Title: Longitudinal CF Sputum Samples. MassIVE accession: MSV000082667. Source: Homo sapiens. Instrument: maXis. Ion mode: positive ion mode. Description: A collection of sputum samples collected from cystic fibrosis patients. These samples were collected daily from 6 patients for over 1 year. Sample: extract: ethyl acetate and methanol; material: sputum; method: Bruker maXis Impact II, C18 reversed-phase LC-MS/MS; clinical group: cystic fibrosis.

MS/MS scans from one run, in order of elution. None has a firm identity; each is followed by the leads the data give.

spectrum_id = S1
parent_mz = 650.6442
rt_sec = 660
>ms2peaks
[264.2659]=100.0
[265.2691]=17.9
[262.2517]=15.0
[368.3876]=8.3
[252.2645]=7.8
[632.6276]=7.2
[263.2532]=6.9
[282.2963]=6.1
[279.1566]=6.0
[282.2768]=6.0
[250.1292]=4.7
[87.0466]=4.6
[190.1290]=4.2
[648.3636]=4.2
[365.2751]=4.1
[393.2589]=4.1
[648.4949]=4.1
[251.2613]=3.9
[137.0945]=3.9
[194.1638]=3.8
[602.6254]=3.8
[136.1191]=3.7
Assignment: The ion is C42H84NO3+. Much of the strong signal is not assigned to this ion.

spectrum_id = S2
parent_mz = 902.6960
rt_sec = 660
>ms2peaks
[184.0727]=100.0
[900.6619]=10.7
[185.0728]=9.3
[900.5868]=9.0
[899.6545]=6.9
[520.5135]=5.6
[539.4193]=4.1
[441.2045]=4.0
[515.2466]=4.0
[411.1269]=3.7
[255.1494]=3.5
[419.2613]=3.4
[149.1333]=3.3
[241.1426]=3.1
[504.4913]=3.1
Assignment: Likely the lipid PC O-46:7 (C54H96NO7P, [M+H]+). (p = 0.74).
Annotated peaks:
- m/z 184.0727 C5H15NO4P+
- m/z 539.4193 C32H60O4P+

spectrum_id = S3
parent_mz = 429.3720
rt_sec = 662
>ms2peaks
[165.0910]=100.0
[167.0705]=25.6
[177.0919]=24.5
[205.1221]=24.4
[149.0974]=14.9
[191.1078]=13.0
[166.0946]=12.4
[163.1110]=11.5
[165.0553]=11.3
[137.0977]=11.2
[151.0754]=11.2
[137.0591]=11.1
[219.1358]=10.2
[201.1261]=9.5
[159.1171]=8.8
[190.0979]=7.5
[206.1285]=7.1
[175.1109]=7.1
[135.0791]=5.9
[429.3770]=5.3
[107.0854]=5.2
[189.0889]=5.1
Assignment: Tentative composition C29H49O2+. (p = 0.58).
Candidates, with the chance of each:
- Cc1c(C)c2c(c(C)c1O)C=CC(C)(CCCC(C)CCCC(C)CCCC(C)C)O2 as [M+H]+, p=0.30
- Tocopherylquinone, CC1=C(C)C(=O)C(CCC(C)(O)CCCC(C)CCCC(C)CCCC(C)C)=C(C)C1=O as [M+H-H2O]+, p=0.07
- other, p=0.63
Annotated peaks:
- m/z 107.0854 C8H11+
- m/z 137.0591 C8H9O2+
- m/z 151.0754 C9H11O2+
- m/z 159.1171 C12H15+
- m/z 163.1110 C11H15O+
- m/z 165.0910 C10H13O2+
- m/z 175.1109 C12H15O+
- m/z 201.1261 C14H17O+
- m/z 205.1221 C13H17O2+

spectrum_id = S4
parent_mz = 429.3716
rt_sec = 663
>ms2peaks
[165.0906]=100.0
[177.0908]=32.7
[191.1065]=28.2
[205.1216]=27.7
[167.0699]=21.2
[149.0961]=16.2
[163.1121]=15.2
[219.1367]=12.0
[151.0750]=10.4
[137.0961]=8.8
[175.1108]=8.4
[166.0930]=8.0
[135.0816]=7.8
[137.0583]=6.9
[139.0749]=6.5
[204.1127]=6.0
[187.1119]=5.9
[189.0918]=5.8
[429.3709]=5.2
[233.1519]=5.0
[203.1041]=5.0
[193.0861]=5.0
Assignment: Tentative composition C29H49O2+. (p = 0.58).
Candidates, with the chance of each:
- Cc1c(C)c2c(c(C)c1O)C=CC(C)(CCCC(C)CCCC(C)CCCC(C)C)O2 as [M+H]+, p=0.30
- Tocopherylquinone, CC1=C(C)C(=O)C(CCC(C)(O)CCCC(C)CCCC(C)CCCC(C)C)=C(C)C1=O as [M+H-H2O]+, p=0.07
- other, p=0.63
Annotated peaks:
- m/z 137.0961 C9H13O+
- m/z 139.0749 C8H11O2+
- m/z 149.0961 C10H13O+
- m/z 151.0750 C9H11O2+
- m/z 163.1121 C11H15O+
- m/z 165.0906 C10H13O2+
- m/z 175.1108 C12H15O+
- m/z 177.0908 C11H13O2+
- m/z 187.1119 C13H15O+
- m/z 191.1065 C12H15O2+
- m/z 205.1216 C13H17O2+
- m/z 219.1367 C14H19O2+
- m/z 429.3709 precursor

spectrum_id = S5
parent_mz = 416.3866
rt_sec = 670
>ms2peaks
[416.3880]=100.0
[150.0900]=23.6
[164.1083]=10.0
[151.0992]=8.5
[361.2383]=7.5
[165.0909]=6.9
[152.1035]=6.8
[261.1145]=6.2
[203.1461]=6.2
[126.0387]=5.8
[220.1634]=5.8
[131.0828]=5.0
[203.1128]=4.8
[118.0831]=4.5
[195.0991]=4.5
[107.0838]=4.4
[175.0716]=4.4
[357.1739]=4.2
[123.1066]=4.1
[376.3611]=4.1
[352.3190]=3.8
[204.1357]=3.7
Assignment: Tentative composition C28H50NO+. This scan alone may not settle the call.

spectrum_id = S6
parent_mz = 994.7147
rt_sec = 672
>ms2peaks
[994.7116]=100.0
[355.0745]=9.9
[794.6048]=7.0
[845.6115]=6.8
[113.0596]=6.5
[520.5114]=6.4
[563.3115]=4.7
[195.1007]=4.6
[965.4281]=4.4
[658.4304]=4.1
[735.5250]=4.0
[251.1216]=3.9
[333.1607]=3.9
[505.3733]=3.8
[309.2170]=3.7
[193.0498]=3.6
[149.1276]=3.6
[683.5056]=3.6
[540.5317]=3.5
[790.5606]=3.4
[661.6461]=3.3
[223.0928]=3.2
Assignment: The ion is C54H101NNaO13+. Class: Sphingolipids. This ion alone may not settle the call. (p = 0.96).
Annotated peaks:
- m/z 113.0596 C6H9O2+
- m/z 193.0498 C10H9O4+
- m/z 195.1007 C11H15O3+
- m/z 223.0928 C10H16NaO4+
- m/z 309.2170 C20H30NaO+
- m/z 505.3733 C27H53O8+
- m/z 735.5250 C39H75O12+
- m/z 790.5606 C40H81NNaO12+
- m/z 994.7116 precursor

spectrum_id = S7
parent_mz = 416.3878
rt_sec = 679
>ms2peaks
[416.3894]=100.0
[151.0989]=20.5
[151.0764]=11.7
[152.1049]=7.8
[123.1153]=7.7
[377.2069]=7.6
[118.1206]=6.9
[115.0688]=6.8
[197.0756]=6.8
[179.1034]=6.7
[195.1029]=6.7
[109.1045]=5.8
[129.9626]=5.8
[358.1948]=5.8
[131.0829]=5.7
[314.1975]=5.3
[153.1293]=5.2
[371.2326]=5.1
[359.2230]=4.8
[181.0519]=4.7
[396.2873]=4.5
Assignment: Tentative composition C28H50NO+. This scan alone may not settle the call.

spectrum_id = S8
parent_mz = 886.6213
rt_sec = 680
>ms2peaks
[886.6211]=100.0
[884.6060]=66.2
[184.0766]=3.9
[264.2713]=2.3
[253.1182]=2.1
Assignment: The ion is C46H89NNaO13+. This ion alone may not settle the call.
